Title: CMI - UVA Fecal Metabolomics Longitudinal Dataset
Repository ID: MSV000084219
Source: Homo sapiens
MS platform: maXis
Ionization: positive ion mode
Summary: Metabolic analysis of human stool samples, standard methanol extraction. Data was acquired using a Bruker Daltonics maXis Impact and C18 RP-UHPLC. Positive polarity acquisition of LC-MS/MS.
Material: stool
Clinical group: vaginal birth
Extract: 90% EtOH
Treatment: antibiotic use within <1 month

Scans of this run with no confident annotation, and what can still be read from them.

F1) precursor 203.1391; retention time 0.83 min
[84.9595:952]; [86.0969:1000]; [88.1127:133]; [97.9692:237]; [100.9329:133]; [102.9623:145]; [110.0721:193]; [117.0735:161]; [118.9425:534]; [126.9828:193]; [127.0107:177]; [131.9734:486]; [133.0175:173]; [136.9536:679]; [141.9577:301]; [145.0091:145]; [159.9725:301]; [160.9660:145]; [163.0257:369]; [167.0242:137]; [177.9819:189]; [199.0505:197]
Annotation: Composition C9H19N2O3+; not identified further. A better scan would help confirm this. Some main peaks are unassigned, so the spectrum may be mixed.

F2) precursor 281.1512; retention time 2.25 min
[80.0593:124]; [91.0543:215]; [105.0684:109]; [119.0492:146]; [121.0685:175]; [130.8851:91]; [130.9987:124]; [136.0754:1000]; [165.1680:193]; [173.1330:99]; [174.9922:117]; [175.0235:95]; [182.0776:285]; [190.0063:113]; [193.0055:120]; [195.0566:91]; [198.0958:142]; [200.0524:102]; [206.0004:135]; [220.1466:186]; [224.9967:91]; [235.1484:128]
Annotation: Ion formula probably C14H21N2O4+. A better scan would help confirm this.

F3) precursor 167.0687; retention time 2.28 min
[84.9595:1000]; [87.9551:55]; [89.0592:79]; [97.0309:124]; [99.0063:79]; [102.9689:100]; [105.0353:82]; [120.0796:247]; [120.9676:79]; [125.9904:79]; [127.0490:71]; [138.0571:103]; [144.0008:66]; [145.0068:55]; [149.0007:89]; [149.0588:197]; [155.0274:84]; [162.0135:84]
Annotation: Neutral losses: H2O to 149.0588. Small ions: 89.0592 C4H9O2+.

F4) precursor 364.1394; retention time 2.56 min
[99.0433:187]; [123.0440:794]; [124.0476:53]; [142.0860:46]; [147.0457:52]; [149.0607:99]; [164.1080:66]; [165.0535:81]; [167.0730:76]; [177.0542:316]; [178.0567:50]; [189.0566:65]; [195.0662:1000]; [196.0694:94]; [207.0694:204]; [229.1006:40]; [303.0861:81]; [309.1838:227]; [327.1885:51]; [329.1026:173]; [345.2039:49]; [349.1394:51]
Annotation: Neutral losses: H2O + NH3 to 329.1026. Small ions: 123.0440 C7H7O2+.

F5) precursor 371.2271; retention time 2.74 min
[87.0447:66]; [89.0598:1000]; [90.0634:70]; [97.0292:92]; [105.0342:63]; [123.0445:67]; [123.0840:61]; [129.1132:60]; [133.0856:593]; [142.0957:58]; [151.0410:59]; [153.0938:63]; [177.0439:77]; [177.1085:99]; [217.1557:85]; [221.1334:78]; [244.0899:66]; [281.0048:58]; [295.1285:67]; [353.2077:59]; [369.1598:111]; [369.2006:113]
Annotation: Formula candidates: C16H35O9+, score 0.10. Small ions: 133.0856 C6H13O3+, 129.1132 C5H13N4+, 123.0445 C7H7O2+, 89.0598 C4H9O2+. Possible markers: 133.0856 (polyethylene glycol unit), 89.0598 (polyethylene glycol unit).

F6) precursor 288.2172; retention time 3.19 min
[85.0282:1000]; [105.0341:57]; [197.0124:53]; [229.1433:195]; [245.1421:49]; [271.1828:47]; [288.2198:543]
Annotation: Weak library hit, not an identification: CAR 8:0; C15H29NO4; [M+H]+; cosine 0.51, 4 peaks. Formula candidates: C15H30NO4+, score 0.22. Neutral losses: C3H9N to 229.1433. Small ions: 85.0282 C4H5O2+.

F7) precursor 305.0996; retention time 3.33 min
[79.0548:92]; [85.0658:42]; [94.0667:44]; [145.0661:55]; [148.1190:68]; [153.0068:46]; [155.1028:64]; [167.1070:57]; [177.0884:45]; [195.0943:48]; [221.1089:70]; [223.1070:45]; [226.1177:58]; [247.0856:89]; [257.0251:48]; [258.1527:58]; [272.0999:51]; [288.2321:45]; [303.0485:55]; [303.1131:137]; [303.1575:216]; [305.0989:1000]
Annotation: Small ions: 167.1070 C10H15O2+, 79.0548 C6H7+.

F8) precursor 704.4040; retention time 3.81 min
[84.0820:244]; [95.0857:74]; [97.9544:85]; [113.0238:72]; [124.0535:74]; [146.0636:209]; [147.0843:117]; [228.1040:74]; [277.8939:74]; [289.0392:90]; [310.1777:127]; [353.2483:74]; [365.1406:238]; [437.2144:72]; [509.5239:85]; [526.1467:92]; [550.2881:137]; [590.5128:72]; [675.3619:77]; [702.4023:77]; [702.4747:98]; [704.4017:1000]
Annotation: Small ions: 113.0238 C5H5O3+, 95.0857 C7H11+.

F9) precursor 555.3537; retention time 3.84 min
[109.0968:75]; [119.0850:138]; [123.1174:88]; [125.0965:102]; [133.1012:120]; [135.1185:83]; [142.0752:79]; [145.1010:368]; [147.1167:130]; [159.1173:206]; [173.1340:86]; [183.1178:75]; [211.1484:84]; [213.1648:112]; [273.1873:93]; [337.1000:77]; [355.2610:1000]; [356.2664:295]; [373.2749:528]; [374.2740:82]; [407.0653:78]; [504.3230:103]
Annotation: Ion formula probably C30H51O9+.
Assigned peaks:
m/z 119.0850 C9H11+
m/z 123.1174 C9H15+
m/z 125.0965 C8H13O+
m/z 133.1012 C10H13+
m/z 145.1010 C11H13+
m/z 147.1167 C11H15+
m/z 159.1173 C12H15+
m/z 183.1178 C14H15+
m/z 211.1484 C16H19+
m/z 373.2749 C24H37O3+

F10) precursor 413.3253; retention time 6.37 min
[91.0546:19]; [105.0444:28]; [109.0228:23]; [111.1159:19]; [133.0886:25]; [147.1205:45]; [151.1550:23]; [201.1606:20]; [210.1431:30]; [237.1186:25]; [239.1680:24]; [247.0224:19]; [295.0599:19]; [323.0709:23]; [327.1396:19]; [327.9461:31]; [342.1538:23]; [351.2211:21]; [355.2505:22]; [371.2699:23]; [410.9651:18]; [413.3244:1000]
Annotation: Small ions: 105.0444 C6H5N2+, 91.0546 C7H7+. Possible markers: 91.0546 (benzyl or tropylium).

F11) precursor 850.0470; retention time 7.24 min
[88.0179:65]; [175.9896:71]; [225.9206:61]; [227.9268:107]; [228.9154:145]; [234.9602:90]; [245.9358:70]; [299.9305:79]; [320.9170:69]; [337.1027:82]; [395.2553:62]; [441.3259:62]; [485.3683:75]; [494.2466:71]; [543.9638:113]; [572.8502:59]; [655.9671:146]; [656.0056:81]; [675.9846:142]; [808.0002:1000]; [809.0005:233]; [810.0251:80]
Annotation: Neutral losses: C3H6 to 808.0002.

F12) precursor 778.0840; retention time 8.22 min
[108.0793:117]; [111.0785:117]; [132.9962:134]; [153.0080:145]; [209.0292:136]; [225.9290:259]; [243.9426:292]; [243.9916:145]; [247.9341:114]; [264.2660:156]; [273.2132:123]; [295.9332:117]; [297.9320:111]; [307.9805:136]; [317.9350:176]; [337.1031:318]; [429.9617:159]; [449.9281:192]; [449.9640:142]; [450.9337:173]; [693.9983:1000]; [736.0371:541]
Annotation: Neutral losses: C3H6 to 736.0371.

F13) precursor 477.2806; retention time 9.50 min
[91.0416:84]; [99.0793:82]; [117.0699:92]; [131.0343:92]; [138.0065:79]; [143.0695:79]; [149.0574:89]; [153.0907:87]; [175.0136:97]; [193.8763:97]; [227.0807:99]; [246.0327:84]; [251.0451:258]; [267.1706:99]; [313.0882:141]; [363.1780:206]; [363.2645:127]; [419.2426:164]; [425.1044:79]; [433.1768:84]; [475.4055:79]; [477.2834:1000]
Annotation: Small ions: 117.0699 C9H9+.
